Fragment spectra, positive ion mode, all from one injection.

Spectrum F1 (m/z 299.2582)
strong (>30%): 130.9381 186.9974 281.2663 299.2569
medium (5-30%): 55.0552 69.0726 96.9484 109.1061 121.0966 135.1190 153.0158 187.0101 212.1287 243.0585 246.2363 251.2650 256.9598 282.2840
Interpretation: Best ion formula, uncertain: C18H35O3+. RT 1.3 min.

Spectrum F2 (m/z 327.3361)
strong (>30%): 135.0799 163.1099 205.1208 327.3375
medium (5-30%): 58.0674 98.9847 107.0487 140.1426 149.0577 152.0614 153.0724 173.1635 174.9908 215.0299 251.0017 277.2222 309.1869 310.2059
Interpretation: By mass alone: 140.1426 C9H18N+. RT 1.3 min.

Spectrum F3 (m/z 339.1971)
strong (>30%): 339.1963 [C22H27O3+ precursor]
medium (5-30%): 121.0278 [C7H5O2+] 149.0594 [C9H9O2+] 189.1261 256.9618 267.1354 321.1841 [C22H25O2+]
weak (<5%): 121.0637 149.0942 161.0954 [C11H13O+] 175.1118 [C12H15O+] 217.1216 [C14H17O2+] 239.1060 [C16H15O2+] 241.1704 303.2703 321.2501 321.2718 321.2854
Interpretation: Best ion formula, uncertain: C22H27O3+. A better scan would help confirm this. RT 1.3 min.

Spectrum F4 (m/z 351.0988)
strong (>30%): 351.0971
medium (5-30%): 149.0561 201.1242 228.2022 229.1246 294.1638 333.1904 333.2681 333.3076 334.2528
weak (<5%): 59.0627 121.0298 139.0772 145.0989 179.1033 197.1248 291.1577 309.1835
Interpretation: Best ion formula, uncertain: C19H20KO4+. This ion alone may not settle the call. RT 1.3 min.

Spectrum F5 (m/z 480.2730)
strong (>30%): 339.2521 [C20H35O4+] 480.2743 [C22H43NO8P+ precursor]
weak (<5%): 379.1688 398.2399 463.3192 463.4217 478.7538
Interpretation: The ion is C22H43NO8P+. Likely class: Glycerophospholipids. A better scan would help confirm this. RT 1.3 min.

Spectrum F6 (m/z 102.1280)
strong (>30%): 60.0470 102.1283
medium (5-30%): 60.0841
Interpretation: Best ion formula, uncertain: C6H16N+. RT 1.4 min.

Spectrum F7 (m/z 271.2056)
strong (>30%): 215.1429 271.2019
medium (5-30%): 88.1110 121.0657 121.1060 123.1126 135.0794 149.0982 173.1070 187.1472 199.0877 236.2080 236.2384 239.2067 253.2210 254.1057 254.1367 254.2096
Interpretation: Precursor loses C4H8 to 215.1429. By mass alone: 121.0657 C8H9O+. RT 1.4 min.

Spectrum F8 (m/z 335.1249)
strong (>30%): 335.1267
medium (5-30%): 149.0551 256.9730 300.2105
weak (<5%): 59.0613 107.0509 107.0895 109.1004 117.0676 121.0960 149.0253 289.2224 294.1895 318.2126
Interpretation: The ion is C19H20NaO4+. This ion alone may not settle the call. RT 1.4 min.

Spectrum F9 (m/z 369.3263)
strong (>30%): 284.2375 [C20H30N+] 312.2675 [C22H34N+] 369.3266 [C25H41N2+ precursor]
medium (5-30%): 171.1166 [C13H15+] 255.2119 [C19H27+]
weak (<5%): 143.0814 149.0592 183.1162 [C14H15+] 199.1457 239.1814 247.1350 267.2100 269.2141 327.0849 351.2286 351.3076
Interpretation: Ion C25H41N2+, likely [M+H]+ of C25H40N2; structure open. RT 1.4 min.

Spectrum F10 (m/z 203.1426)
strong (>30%): 107.0499 [C7H7O+] 203.1430 [C14H19O+ precursor]
medium (5-30%): 81.0703 [C6H9+] 82.9987 120.0553 133.0637 135.0799 [C9H11O+] 162.0113 175.1106
weak (<5%): 102.0938 105.0702 [C8H9+] 112.1107 115.0535 [C9H7+] 123.0797 [C8H11O+] 128.0656 135.0943 143.0588 169.1128
Interpretation: The ion is C14H19O+. A better scan would help confirm this. RT 1.4 min.
Possible structures for C14H20O2 [M+H-H2O]+ (probability): 1-(4-ethoxyphenyl)cyclohexan-1-ol, CCOc1ccc(C2(O)CCCCC2)cc1: 0.22; none of these: 0.78

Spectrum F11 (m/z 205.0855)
strong (>30%): 149.0230 [C8H5O3+]
medium (5-30%): 121.0245 145.0136 162.1272 205.0839 [C12H13O3+ precursor]
weak (<5%): 57.0761 84.9941 93.0336 121.0349 163.1072 170.0862 170.0955
Interpretation: The ion is C12H13O3+. A better scan would help confirm this. RT 1.4 min.
Possible structures for C12H14O4 [M+H-H2O]+ (probability): Diethyl phthalate, CCOC(=O)c1ccccc1C(=O)OCC: 0.23; none of these: 0.77

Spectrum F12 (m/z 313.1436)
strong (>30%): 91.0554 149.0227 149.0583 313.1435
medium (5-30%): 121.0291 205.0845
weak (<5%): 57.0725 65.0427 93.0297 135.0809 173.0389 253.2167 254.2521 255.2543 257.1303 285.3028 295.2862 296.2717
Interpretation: The ion is C19H21O4+. A better scan would help confirm this. RT 1.4 min.

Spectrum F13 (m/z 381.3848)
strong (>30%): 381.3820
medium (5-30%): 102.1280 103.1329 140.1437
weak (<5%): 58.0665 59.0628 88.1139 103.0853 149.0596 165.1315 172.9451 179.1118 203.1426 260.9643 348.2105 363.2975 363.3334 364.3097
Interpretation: By mass alone: 140.1437 C9H18N+, 102.1280 C6H16N+. RT 1.4 min.

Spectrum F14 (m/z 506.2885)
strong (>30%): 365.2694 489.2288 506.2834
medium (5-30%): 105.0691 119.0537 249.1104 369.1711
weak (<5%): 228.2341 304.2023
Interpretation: Precursor loses C2H8NO4P to 365.2694. By mass alone: 105.0691 C8H9+. RT 1.4 min.

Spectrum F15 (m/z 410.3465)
strong (>30%): 393.3191 [C21H45O6+] 410.3478 [C21H48NO6+ precursor]
medium (5-30%): 89.0604 132.1380 133.0857 239.1466 268.1667 326.1628 375.2934 393.2413
weak (<5%): 59.0619 155.0088 177.1131 267.1610 350.1655 352.3234 392.2744 392.3618
Interpretation: Ion C21H48NO6+, likely [M+NH4]+ of C21H44O6; structure open. Likely class: Organooxygen compounds. A better scan would help confirm this. RT 1.5 min.
Possible structures for C21H44O6 [M+NH4]+ (probability): 2-[2-[2-[2-(2-undecoxyethoxy)ethoxy]ethoxy]ethoxy]ethanol, CCCCCCCCCCCOCCOCCOCCOCCOCCO: 0.42; CCCCCCCC(C)CCOCCOCCOCCOCCOCCO: 0.03; CC(C)CCCCCCCCOCCOCCOCCOCCOCCO: 0.03; none of these: 0.52

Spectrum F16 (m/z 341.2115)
strong (>30%): 163.1116 [C11H15O+] 219.1390 [C14H19O2+] 341.2116 [C22H29O3+ precursor]
medium (5-30%): 107.0474 123.1163 [C9H15+] 135.0815 147.0742 158.0717 162.0697 173.0964 [C12H13O+] 184.1108 191.1062 [C12H15O2+] 212.1443 254.2455 268.2042 296.2956 323.2047 324.1655
Interpretation: Ion C22H29O3+, likely [M+H]+ of C22H28O3; structure open. RT 1.5 min.

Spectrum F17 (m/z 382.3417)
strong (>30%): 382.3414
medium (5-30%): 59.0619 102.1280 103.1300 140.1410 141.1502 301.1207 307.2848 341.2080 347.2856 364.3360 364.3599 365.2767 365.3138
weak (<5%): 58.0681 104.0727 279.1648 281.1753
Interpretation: Precursor loses NH3 to 365.3138. By mass alone: 102.1280 C6H16N+. RT 1.5 min.

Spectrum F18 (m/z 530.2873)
strong (>30%): 389.2684 [C24H37O4+] 530.2906 [C26H45NO8P+ precursor]
medium (5-30%): 103.0428 389.2953
weak (<5%): 117.0675 119.0905 131.0838 132.1368 203.1748 330.2777
Interpretation: Best ion formula, uncertain: C26H45NO8P+. A better scan would help confirm this. RT 1.5 min.

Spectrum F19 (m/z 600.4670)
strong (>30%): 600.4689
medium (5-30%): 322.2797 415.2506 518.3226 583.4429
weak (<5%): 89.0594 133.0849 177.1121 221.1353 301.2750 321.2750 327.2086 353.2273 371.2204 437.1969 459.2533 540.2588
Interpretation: The ion is C30H66NO10+. A better scan would help confirm this. RT 1.5 min.

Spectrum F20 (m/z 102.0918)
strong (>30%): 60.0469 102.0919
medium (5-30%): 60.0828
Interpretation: Best ion formula, uncertain: C5H12NO+. RT 1.5 min.

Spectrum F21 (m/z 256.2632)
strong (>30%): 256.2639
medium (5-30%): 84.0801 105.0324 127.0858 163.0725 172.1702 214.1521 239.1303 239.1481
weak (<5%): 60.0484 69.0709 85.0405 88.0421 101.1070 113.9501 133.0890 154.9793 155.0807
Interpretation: By mass alone: 172.1702 C10H22NO+, 84.0801 C5H10N+, 69.0709 C5H9+. Possible markers: 84.0801 (lysine or pipecolate immonium). RT 1.5 min.

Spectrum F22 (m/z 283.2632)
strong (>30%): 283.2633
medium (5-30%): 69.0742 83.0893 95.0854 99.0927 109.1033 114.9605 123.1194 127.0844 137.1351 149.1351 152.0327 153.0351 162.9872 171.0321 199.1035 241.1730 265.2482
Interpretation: Best ion formula, uncertain: C18H35O2+. RT 1.6 min.

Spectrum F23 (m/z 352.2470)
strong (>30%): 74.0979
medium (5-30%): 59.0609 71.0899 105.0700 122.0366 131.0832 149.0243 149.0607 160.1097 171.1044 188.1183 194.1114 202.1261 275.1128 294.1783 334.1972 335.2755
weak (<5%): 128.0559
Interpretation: The ion is C20H34NO4+. A better scan would help confirm this. RT 1.6 min.

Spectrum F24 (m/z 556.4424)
strong (>30%): 556.4422 [C28H62NO9+ precursor]
medium (5-30%): 371.2277 [C16H35O9+] 415.2831 539.4179 [C28H59O9+]
weak (<5%): 89.0604 [C4H9O2+] 133.0853 [C6H13O3+] 177.1107 221.1389 [C10H21O5+] 257.2475 265.1612 278.2701 283.1734 [C12H27O7+] 301.1418 327.2076 453.1718 498.3403 526.2932
Interpretation: The ion is C28H62NO9+. Likely class: Organooxygen compounds. RT 1.6 min.

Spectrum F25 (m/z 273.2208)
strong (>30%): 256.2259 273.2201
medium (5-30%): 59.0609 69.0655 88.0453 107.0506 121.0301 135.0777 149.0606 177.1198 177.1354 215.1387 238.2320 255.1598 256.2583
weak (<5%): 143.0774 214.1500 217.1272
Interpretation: Best ion formula, uncertain: C19H29O+. A better scan would help confirm this. RT 1.6 min.

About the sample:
Sample origin: Mus musculus
Run details: time: 24 weeks of age; strain: C57BL/6; treatment: control diet; material: dorsal root ganglia
Title: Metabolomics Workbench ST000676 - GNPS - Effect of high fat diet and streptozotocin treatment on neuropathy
